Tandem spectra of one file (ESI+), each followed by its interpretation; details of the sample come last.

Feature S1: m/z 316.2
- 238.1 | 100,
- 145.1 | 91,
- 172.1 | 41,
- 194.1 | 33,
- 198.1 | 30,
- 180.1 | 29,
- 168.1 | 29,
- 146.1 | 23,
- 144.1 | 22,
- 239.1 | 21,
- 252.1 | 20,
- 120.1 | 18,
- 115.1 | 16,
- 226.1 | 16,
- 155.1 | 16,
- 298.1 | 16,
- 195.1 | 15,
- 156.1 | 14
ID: [M+H]+ of C18H21NO4, probably CC(=O)C=Cc1ccc(NC2CC(=O)OC2C=CC(C)O)cc1. Confidence 0.79. Observed at 2.7 min.
Chance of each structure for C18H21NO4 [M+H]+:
CC(=O)C=Cc1ccc(NC2CC(=O)OC2C=CC(C)O)cc1: 0.79
C=Cc1c(C)c2c(c(N)c1CC=C(C)CCC(=O)O)C(=O)OC2: 0.03
none of these: 0.18

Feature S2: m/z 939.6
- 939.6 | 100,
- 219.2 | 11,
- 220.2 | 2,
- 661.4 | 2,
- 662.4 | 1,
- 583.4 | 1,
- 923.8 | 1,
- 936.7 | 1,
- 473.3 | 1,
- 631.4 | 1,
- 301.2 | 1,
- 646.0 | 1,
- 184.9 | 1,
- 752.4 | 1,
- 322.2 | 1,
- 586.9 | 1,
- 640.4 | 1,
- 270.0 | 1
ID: [M+Na]+ of C56H84O10; best candidate, uncertain: CC(C)(C)c1cc(CCC(=O)OCC(CO)(COC(=O)CCc2cc(C(C)(C)C)c(O)c(C(C)(C)C)c2)COC(=O)CCc2cc(C(C)(C)C)c(O)c(C(C)(C)C)c2)cc(C(C)(C)C)c1O. Another ion of the same compound would help confirm this. Confidence 0.61. Observed at 5.4 min.

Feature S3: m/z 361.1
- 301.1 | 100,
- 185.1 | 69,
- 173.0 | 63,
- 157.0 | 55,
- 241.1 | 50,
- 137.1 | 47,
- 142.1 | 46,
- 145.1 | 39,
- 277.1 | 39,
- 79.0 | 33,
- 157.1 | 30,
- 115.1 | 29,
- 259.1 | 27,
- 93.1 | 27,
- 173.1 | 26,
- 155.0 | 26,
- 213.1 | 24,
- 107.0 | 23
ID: The ion is C19H21O7+. A better scan would help confirm this. Observed at 2.8 min.

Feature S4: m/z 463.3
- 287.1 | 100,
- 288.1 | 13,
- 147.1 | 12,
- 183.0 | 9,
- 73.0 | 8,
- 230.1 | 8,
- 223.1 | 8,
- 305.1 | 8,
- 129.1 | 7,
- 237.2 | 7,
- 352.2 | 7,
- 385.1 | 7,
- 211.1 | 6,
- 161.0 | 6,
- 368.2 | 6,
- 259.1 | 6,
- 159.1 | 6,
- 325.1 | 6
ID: The ion is C22H39O10+. A better scan would help confirm this. Observed at 2.4 min.

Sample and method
Mass spectrometer: Maxis II HD Bruker q-TOF
Study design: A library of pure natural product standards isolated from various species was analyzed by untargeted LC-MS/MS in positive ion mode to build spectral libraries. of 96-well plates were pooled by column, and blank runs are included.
Run type: standard
Project: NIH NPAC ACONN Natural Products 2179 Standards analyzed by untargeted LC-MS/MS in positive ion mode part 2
